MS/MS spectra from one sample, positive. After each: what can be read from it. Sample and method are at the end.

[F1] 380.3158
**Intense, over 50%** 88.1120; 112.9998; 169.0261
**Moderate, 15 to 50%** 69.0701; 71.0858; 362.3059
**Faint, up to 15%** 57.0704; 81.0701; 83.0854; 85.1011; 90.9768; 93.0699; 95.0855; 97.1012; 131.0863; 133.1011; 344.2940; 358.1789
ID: Best ion formula, uncertain: C23H42NO3+. Retention 6.6 min.

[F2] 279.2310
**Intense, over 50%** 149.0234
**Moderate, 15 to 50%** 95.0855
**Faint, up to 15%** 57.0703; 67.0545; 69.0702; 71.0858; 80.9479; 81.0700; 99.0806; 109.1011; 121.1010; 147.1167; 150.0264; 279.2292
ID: The ion is C18H31O2+. Possibly formed in the source. Some main peaks are unassigned, so the spectrum may be mixed. Retention 6.7 min.

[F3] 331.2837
**Intense, over 50%** 57.0703 [C4H9+]; 69.0702 [C5H9+]; 71.0858 [C5H11+]; 81.0700 [C6H9+]; 83.0856 [C6H11+]; 95.0854 [C7H11+]; 97.1012 [C7H13+]; 109.1012 [C8H13+]; 245.2262 [C18H29+]
**Moderate, 15 to 50%** 67.0546 [C5H7+]; 85.1012 [C6H13+]; 91.0544 [C7H7+]; 111.1167 [C8H15+]; 123.1171 [C9H15+]; 133.1012 [C10H13+]; 141.1272 [C9H17O+]; 155.1428 [C10H19O+]; 263.2359 [C18H31O+]
ID: Tentatively methyl 10,18-dihydroxyoctadecanoate, COC(=O)CCCCCCCCC(O)CCCCCCCCO or a related isomer (C19H38O4, [M+H]+). Likely class: Fatty Acyls. Estimated probability 0.51. Retention 6.8 min.
Ranked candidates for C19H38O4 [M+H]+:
0.18 methyl 9,18-dihydroxyoctadecanoate, COC(=O)CCCCCCCC(O)CCCCCCCCCO
0.16 methyl 10,18-dihydroxyoctadecanoate, COC(=O)CCCCCCCCC(O)CCCCCCCCO
0.04 methyl 9,10-dihydroxyoctadecanoate, CCCCCCCCC(O)C(O)CCCCCCCC(=O)OC
0.62 something else

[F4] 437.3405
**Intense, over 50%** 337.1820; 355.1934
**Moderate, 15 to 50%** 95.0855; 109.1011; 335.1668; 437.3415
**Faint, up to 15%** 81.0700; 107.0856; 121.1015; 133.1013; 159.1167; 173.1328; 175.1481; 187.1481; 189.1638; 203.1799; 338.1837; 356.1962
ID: The ion is C30H45O2+. Some main peaks are unassigned, so the spectrum may be mixed. Retention 6.9 min.

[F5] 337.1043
**Intense, over 50%** 89.0597
**Moderate, 15 to 50%** 57.0703 [C4H9+]; 71.0857 [C5H11+]; 80.9479; 133.0858; 151.0965; 337.1043 [C18H18NaO5+ precursor]
**Faint, up to 15%** 85.1012 [C6H13+]; 140.0677; 319.2860
ID: Best ion formula, uncertain: C18H18NaO5+. The call may need more than this one scan. Estimated probability 0.60. Retention 7.0 min.

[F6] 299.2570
**Intense, over 50%** 57.0703 [C4H9+]; 69.0701 [C5H9+]; 71.0858 [C5H11+]; 81.0699 [C6H9+]; 83.0856 [C6H11+]; 95.0855 [C7H11+]; 97.1011 [C7H13+]; 109.1013 [C8H13+]; 123.1165 [C9H15+]; 141.1273 [C9H17O+]
**Moderate, 15 to 50%** 67.0544 [C5H7+]; 107.0853 [C8H11+]; 111.1167 [C8H15+]; 121.1009 [C9H13+]; 133.1008 [C10H13+]; 245.2255 [C18H29+]; 263.2361 [C18H31O+]; 299.2574 [C18H35O3+ precursor]
ID: C18H35O3+; most likely C18H34O3 as [M+H]+. No structure assigned. Likely class: Fatty Acyls. Estimated probability 0.83. Retention 7.1 min.
Ranked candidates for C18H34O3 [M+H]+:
0.30 9-Oxooctadecanoic acid, CCCCCCCCCC(=O)CCCCCCCC(=O)O
0.05 10-Oxooctadecanoic acid, CCCCCCCCC(=O)CCCCCCCCC(=O)O
0.04 FA 18:1+1O, CCCCCCCCC1OC1CCCCCCCC(=O)O
0.61 something else

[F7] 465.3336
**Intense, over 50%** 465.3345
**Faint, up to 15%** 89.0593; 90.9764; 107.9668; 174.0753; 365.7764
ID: Best ion formula, uncertain: C29H46NaO3+. Another ion of the same compound would help confirm this. Retention 7.3 min.

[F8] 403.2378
**Intense, over 50%** 188.1070 [C12H14NO+]; 202.1227 [C13H16NO+]; 228.1383 [C15H18NO+]; 403.2380 [C26H31N2O2+ precursor]
**Moderate, 15 to 50%** 174.0913 [C11H12NO+]; 176.1067 [C11H14NO+]; 213.1146 [C14H15NO+•]; 216.1383 [C14H18NO+]; 347.1756 [C22H23N2O2+]; 373.1912 [C24H25N2O2+]; 388.2152 [C25H28N2O2+•]
**Faint, up to 15%** 90.9769; 148.0757 [C9H10NO+]; 173.0837 [C11H11NO+•]; 187.0987 [C12H13NO+•]; 198.0915 [C13H12NO+]; 214.1218 [C14H16NO+]; 387.2070 [C25H27N2O2+]
ID: Best ion formula, uncertain: C26H31N2O2+. Estimated probability 0.88. Retention 7.3 min.

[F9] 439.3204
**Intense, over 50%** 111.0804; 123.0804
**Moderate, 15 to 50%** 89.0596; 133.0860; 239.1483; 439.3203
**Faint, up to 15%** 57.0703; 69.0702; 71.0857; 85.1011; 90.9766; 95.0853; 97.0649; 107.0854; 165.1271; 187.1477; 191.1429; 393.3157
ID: By mass alone: 133.0860 C6H13O3+, 111.0804 C7H11O+, 107.0854 C8H11+, 97.0649 C6H9O+, 95.0853 C7H11+, 89.0596 C4H9O2+, 71.0857 C5H11+, 57.0703 C4H9+. Retention 7.4 min.

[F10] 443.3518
**Intense, over 50%** 443.3518 [C29H47O3+ precursor]
**Moderate, 15 to 50%** 90.9766; 275.1638 [C17H23O3+]; 317.2461 [C21H33O2+]
**Faint, up to 15%** 69.0702 [C5H9+]; 81.0703 [C6H9+]; 83.0856 [C6H11+]; 93.0699 [C7H9+]; 95.0852 [C7H11+]; 97.1015 [C7H13+]; 107.0855 [C8H11+]; 109.1017 [C8H13+]; 133.1010 [C10H13+]; 158.9635; 159.1169 [C12H15+]; 281.0065; 401.3427 [C27H45O2+]; 426.9199
ID: The ion is C29H47O3+. Estimated probability 0.93. Retention 7.6 min.

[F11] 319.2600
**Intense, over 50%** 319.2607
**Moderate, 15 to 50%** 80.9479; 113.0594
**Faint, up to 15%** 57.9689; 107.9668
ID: The ion is C19H36NaO2+. Another ion of the same compound would help confirm this. Retention 7.8 min.

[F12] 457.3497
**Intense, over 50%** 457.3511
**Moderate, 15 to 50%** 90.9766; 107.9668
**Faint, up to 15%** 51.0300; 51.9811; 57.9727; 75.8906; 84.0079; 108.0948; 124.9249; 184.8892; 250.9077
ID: The ion is C24H50NaO6+. Another ion of the same compound would help confirm this. Retention 7.8 min.

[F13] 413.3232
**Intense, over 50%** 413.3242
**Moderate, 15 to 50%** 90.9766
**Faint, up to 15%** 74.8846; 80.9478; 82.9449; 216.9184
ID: The ion is C22H46NaO5+. Another ion of the same compound would help confirm this. Retention 7.8 min.

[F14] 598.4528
**Intense, over 50%** 73.0287 [C3H5O2+]; 89.0598 [C4H9O2+]
**Moderate, 15 to 50%** 59.0495 [C3H7O+]; 71.0857 [C5H11+]; 133.0858 [C6H13O3+]
**Faint, up to 15%** 57.0703 [C4H9+]; 64.9779; 79.0526; 85.1013 [C6H13+]; 117.0910 [C6H13O2+]; 120.1167; 151.8857; 198.0478; 200.9507; 284.8873
ID: Best ion formula, uncertain: C30H64NO10+. Estimated probability 0.60. Retention 7.8 min.
Ranked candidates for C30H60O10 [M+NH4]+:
0.16 CCCCCCCCCCCCCC(=O)OCCOCCOCCOCCOCCOCCOCCOCCO
0.03 CCCCCCCCCCCCOCCOCCOCCOCCOCCOCCOCCOCCOC(C)=O
0.81 something else

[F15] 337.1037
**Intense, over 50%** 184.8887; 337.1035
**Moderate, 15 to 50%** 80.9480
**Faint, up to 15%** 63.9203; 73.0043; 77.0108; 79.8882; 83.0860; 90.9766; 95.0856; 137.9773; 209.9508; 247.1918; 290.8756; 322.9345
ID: By mass alone: 95.0856 C7H11+, 83.0860 C6H11+. Retention 8.1 min.

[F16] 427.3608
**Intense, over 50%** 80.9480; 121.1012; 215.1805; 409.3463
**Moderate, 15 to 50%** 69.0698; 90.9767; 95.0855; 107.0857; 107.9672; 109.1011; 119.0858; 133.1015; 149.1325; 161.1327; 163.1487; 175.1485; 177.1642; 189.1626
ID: By mass alone: 163.1487 C12H19+, 161.1327 C12H17+, 149.1325 C11H17+, 133.1015 C10H13+, 121.1012 C9H13+, 119.0858 C9H11+, 109.1011 C8H13+, 107.0857 C8H11+, 95.0855 C7H11+, 69.0698 C5H9+. Retention 8.2 min.

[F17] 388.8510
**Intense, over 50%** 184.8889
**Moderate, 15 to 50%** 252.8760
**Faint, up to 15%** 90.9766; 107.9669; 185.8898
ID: Likely inorganic or metal-containing ion. Estimated probability 0.80. Retention 8.2 min.

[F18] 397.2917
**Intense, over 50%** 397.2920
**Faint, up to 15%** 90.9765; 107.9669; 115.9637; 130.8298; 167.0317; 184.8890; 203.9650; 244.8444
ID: Best ion formula, uncertain: C21H42NaO5+. Another ion of the same compound would help confirm this. Retention 8.4 min.

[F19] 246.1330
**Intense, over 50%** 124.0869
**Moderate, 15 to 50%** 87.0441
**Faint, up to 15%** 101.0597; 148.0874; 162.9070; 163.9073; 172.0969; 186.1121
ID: C11H20NO5+; most likely C11H19NO5 as [M+H]+. No structure assigned. Retention 8.7 min.

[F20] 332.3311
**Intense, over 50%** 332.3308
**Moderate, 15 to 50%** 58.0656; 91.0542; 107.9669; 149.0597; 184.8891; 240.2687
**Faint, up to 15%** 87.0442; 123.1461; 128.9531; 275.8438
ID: [M]+ of C23H42N: Benzyl-dimethyl-tetradecylammonium, CCCCCCCCCCCCCC[N+](C)(C)Cc1ccccc1, or an isomer much like it. Retention 8.7 min.

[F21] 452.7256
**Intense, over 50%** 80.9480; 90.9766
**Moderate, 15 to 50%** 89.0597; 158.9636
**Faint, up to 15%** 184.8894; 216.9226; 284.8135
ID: Likely inorganic or metal-containing ion. Estimated probability 0.80. Retention 9.0 min.

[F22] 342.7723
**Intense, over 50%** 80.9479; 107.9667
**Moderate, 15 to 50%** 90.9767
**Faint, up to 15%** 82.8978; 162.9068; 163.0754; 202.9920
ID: Likely inorganic or metal-containing ion. Estimated probability 0.80. Retention 9.1 min.

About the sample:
Sample origin: Mus musculus
Acquired on: Q Exactive
Preparation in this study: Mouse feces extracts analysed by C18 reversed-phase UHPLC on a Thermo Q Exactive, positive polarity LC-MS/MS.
Genotype: wild type
Material: feces
Medium: normal chow diet
Dataset: SEED - Fpr1
